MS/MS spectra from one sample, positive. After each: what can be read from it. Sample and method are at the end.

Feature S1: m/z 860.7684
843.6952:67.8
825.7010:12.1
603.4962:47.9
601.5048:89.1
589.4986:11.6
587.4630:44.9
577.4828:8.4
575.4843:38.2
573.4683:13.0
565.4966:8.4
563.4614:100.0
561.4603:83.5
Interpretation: Ion formula probably C54H102NO6+. Much of the strong signal is not assigned to this ion. RT 27.5 min.

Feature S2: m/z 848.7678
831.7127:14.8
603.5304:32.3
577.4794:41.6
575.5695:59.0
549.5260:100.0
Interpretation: Ion formula probably C53H102NO6+. RT 27.6 min.

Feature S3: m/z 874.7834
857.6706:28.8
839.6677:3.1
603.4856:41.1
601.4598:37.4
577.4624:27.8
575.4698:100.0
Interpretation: The ion is C55H104NO6+. A better scan would help confirm this. RT 27.6 min.

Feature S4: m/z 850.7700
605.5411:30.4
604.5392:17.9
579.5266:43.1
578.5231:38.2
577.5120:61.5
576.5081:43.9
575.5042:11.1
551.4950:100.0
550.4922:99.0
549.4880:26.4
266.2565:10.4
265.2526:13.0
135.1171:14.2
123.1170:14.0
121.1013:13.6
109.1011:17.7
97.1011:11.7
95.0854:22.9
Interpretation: Low-mass fragments fit 135.1171 C10H15+, 123.1170 C9H15+, 121.1013 C9H13+, 109.1011 C8H13+, 97.1011 C7H13+, 95.0854 C7H11+. RT 27.6 min.

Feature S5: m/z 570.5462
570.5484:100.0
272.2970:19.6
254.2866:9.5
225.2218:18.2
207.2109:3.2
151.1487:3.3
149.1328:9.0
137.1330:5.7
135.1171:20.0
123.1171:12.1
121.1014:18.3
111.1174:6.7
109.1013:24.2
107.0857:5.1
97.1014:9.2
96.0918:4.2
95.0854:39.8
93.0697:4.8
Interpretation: Formula candidates: C35H72NO4+ (76% of fragment height). Assuming C35H72NO4+: main product ions: 225.2218 C15H29O+, 207.2109 C15H27+, 151.1487 C11H19+, 149.1328 C11H17+, 137.1330 C10H17+, 135.1171 C10H15+, 123.1171 C9H15+, 121.1014 C9H13+, 111.1174 C8H15+, 109.1013 C8H13+, 107.0857 C8H11+, 97.1014 C7H13+, 95.0854 C7H11+, 93.0697 C7H9+. RT 27.6 min.

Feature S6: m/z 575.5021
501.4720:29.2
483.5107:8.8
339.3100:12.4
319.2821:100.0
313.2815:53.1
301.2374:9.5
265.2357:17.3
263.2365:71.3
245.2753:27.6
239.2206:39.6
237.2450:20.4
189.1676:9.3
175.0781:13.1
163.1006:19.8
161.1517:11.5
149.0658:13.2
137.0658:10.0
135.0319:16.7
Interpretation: The ion is C37H67O4+. A better scan would help confirm this. Much of the strong signal is not assigned to this ion. RT 27.7 min.

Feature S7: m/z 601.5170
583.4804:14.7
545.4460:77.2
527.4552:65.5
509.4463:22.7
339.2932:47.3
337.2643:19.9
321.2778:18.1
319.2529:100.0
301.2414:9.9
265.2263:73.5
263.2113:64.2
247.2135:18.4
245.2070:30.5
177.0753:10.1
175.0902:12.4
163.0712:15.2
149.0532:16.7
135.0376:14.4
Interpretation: Ion formula probably C39H69O4+. A better scan would help confirm this. Much of the strong signal is not assigned to this ion. RT 27.7 min.

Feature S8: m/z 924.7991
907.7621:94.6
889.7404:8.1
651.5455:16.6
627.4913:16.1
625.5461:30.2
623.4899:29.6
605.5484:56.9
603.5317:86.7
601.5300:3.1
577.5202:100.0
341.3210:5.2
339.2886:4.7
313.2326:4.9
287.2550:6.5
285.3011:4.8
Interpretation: The ion is C59H106NO6+. RT 27.7 min.

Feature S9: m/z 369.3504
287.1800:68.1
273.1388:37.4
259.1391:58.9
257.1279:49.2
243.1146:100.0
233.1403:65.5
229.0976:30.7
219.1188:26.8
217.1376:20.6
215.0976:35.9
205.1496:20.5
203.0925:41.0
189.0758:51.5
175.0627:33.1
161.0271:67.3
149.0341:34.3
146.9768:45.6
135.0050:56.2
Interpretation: The ion is C27H45+. A better scan would help confirm this. Much of the strong signal is not assigned to this ion. RT 27.7 min.

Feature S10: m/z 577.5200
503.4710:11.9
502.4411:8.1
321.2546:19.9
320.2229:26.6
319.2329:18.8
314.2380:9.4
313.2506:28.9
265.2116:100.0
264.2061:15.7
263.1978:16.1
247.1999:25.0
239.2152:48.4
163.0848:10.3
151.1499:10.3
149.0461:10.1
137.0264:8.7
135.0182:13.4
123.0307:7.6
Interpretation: The ion is C37H69O4+. A better scan would help confirm this. Much of the strong signal is not assigned to this ion. RT 27.7 min.

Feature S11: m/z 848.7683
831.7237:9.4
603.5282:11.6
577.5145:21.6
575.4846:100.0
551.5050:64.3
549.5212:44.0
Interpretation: The ion is C53H102NO6+. A better scan would help confirm this. RT 27.7 min.

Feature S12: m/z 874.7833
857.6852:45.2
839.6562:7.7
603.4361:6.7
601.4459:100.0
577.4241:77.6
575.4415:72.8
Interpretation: The ion is C55H104NO6+. A better scan would help confirm this. Much of the strong signal is not assigned to this ion. RT 27.8 min.

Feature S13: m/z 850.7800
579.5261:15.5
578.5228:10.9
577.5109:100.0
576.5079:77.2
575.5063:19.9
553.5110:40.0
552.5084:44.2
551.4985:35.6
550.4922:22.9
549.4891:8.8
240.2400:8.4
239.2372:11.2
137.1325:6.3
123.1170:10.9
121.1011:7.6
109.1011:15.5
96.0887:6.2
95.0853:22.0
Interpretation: Low-mass fragments fit 137.1325 C10H17+, 123.1170 C9H15+, 121.1011 C9H13+, 109.1011 C8H13+, 95.0853 C7H11+. RT 27.8 min.

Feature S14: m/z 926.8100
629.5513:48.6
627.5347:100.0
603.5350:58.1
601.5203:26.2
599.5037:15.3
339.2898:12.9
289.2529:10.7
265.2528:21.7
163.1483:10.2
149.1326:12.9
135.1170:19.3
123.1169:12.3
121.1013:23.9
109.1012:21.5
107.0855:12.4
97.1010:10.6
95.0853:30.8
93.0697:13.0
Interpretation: Ion formula probably C59H106NO6+. RT 27.8 min.

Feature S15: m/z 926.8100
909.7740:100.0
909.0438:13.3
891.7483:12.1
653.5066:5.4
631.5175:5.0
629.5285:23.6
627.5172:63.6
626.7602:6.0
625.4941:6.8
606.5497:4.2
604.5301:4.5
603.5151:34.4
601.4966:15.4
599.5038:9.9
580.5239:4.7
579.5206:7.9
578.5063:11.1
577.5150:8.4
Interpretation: Ion formula probably C59H106NO6+. What was isolated is the M+2 isotope of that ion. RT 27.8 min.

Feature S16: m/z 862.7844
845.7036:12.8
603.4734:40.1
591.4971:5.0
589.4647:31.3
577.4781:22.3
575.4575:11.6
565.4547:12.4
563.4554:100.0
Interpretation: The ion is C54H104NO6+. A better scan would help confirm this. RT 27.8 min.

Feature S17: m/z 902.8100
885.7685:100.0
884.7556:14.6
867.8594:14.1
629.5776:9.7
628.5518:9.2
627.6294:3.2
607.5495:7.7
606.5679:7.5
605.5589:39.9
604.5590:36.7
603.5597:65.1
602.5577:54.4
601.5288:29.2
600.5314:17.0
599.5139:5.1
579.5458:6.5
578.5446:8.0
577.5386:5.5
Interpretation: Ion formula probably C57H106NO6+. What was isolated is the M+2 isotope of that ion. RT 27.8 min.

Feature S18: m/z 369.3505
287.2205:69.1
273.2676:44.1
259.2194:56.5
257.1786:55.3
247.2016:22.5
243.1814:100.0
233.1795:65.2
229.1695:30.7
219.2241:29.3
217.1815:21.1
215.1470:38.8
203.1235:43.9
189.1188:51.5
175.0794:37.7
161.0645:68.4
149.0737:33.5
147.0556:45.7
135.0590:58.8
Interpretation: The ion is C27H45+. A better scan would help confirm this. Much of the strong signal is not assigned to this ion. RT 27.9 min.

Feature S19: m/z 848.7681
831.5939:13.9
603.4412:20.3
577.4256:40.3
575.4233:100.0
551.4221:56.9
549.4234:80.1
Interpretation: The ion is C53H102NO6+. A better scan would help confirm this. Much of the strong signal is not assigned to this ion. RT 27.9 min.

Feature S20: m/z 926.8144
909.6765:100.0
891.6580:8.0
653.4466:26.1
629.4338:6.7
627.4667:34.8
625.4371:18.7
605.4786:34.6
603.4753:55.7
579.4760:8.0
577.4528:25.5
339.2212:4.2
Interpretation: Ion formula probably C59H108NO6+. Much of the strong signal is not assigned to this ion. RT 27.9 min.

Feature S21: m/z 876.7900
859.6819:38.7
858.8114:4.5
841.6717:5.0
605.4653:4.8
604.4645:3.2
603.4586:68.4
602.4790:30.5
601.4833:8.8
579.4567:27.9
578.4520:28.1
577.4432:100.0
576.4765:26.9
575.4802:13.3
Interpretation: The ion is C55H104NO6+. What was isolated is the M+2 isotope of that ion. RT 28.0 min.

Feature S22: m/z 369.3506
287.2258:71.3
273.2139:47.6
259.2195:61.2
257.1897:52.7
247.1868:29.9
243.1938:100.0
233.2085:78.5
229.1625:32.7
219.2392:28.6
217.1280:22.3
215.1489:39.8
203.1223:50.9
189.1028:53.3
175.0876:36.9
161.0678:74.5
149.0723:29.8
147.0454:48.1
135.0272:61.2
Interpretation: The ion is C27H45+. A better scan would help confirm this. Much of the strong signal is not assigned to this ion. RT 28.0 min.

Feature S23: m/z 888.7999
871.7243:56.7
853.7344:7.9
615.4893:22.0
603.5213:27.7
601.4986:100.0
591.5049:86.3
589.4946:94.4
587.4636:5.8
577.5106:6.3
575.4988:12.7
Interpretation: The ion is C56H106NO6+. A better scan would help confirm this. Much of the strong signal is not assigned to this ion. RT 28.0 min.

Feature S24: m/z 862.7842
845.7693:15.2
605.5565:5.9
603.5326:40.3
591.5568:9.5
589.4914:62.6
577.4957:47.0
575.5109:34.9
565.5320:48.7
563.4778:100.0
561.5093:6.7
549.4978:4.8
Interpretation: The ion is C54H104NO6+. Much of the strong signal is not assigned to this ion. RT 28.0 min.

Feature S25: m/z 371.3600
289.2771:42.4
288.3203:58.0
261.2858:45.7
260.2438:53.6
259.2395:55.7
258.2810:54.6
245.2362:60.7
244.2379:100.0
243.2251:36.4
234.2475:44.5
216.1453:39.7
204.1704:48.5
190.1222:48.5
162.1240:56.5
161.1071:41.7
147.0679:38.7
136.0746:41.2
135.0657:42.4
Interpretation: Low-mass fragments fit 162.1240 C6H16N3O2+, 161.1071 C10H13N2+. RT 28.0 min.

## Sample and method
Organism: Homo sapiens
MS platform: LTQ Velos ETD
Method: LC-MS/MS lipidomics positive mode
Material: blood plasma
Clinical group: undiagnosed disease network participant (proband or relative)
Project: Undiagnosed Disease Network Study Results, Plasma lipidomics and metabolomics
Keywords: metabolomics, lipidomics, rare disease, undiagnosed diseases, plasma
